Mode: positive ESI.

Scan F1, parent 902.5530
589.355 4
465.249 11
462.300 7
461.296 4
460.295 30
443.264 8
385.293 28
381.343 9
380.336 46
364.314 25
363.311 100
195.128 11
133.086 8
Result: Ion formula probably C40H88NO16S2+. This ion alone may not settle the call. tR 5.9 min.
Fragment ions: 133.086: C6H13O3+

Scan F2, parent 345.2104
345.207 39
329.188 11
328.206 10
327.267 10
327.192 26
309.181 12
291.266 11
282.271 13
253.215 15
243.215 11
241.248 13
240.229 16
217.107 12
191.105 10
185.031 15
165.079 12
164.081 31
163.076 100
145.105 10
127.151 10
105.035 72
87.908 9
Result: Ion formula probably C21H29O4+. tR 5.9 min.

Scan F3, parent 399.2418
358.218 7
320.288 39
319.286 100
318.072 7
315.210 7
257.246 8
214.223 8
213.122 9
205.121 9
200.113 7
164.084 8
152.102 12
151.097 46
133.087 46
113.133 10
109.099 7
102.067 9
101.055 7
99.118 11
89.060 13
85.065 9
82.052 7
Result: Precursor loses SO3 to 319.286. Low-mass fragments fit 113.133 C8H17+, 99.118 C7H15+, 89.060 C4H9O2+. tR 5.9 min.

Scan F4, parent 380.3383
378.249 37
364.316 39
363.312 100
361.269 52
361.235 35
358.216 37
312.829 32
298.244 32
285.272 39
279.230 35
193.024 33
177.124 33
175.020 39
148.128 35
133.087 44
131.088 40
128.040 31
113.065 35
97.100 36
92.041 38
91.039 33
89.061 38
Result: Ion formula probably C20H46NO5+. Much of the strong signal is not assigned to this ion. tR 5.9 min.

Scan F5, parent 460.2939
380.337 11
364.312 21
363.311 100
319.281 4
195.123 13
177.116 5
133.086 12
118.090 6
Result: [M+NH4]+ of C20H42O8S; a weak lead is CCCCCCCCCCCCOCCOCCOCCOCCOS(=O)(=O)O or something close to it. tR 5.9 min.
Ranked candidates for C20H42O8S [M+NH4]+: CCCCCCCCCCCCOCCOCCOCCOCCOS(=O)(=O)O: 0.62; something else: 0.38
Fragment ions: 363.311: C20H43O5+; 133.086: C6H13O3+

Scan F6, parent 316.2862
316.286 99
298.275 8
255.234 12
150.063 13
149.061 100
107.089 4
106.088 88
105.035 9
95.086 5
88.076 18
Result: Ion C18H38NO3+, likely [M+H]+ of C18H37NO3; structure open. Class: Fatty Acyls. tR 6.0 min.
Ranked candidates for C18H37NO3 [M+H]+: N,N-bis(2-hydroxyethyl)tetradecanamide, CCCCCCCCCCCCCC(=O)N(CCO)CCO: 0.40; something else: 0.60
Fragment ions: 316.286: C18H38NO3+ (precursor); 298.275: C18H36NO2+; 255.234: C16H31O2+; 106.088: C4H12NO2+; 95.086: C7H11+; 88.076: C4H10NO+

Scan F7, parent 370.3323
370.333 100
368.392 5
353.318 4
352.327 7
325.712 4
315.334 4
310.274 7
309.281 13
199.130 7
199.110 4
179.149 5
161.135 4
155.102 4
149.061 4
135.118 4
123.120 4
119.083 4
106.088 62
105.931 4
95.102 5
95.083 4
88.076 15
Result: Ion formula probably C22H44NO3+. tR 6.9 min.
Fragment ions: 370.333: C22H44NO3+ (precursor); 352.327: C22H42NO2+; 310.274: C19H36NO2+; 309.281: C20H37O2+; 161.135: C12H17+; 135.118: C10H15+; 106.088: C4H12NO2+; 88.076: C4H10NO+

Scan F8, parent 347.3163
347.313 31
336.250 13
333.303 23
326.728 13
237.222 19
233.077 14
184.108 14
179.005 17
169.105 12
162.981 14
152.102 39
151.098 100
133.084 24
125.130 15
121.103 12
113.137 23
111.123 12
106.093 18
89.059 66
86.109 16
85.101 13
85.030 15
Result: Ion C20H43O4+, likely [M+H]+ of C20H42O4; structure open. tR 6.9 min.

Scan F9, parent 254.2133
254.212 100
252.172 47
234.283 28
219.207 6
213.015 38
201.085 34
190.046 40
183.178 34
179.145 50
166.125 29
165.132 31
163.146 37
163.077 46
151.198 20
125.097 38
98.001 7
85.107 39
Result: Ion formula probably C15H28NO2+. This ion alone may not settle the call. Much of the strong signal is not assigned to this ion. tR 7.0 min.

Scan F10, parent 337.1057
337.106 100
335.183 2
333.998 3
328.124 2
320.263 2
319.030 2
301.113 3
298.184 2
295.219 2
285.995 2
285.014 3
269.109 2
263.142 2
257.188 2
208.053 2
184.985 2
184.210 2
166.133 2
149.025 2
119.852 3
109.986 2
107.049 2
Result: Composition C18H18NaO5+; not identified further. This ion alone may not settle the call. tR 7.5 min.

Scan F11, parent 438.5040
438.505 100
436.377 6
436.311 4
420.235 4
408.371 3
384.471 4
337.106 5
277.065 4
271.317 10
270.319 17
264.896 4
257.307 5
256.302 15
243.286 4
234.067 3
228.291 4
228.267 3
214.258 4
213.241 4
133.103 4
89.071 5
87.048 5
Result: Precursor loses 3 H2O to 384.471. Low-mass fragments fit 89.071 C3H9N2O+. tR 9.4 min.

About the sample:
Organism or sample type: Homo sapiens
MS platform: maXis
Preparation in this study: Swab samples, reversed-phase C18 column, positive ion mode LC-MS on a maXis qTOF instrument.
Method: C18 column, positive mode, maXis
Material: skin swab, hand
Study: Surferbiome Morocco
Keywords: surferbiome, americangut
